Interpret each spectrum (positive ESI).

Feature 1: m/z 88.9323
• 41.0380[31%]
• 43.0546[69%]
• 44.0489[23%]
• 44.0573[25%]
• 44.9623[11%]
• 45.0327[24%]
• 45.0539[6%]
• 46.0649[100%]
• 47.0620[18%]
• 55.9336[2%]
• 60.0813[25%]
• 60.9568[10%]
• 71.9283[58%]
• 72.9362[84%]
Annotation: Likely iron adduct ion: FeHO2+. Confidence 0.97.

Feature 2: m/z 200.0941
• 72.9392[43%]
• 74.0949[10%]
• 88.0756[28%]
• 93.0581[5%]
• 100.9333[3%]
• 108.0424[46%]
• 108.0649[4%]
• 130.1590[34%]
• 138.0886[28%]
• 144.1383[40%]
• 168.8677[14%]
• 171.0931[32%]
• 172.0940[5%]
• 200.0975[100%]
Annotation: Fragments with one fitting formula: 108.0649 C3H10NO3+. No confident formula. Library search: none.

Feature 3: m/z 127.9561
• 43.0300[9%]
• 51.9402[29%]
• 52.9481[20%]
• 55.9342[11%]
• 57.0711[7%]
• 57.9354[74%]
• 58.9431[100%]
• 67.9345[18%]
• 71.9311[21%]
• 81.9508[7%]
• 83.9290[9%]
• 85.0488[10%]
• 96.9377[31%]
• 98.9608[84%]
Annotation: Reads as inorganic or metal-containing ion. Confidence 0.80.

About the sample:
Organism or sample type: Homo sapiens
Instrument: 6545 Q-TOF LC/MS
Study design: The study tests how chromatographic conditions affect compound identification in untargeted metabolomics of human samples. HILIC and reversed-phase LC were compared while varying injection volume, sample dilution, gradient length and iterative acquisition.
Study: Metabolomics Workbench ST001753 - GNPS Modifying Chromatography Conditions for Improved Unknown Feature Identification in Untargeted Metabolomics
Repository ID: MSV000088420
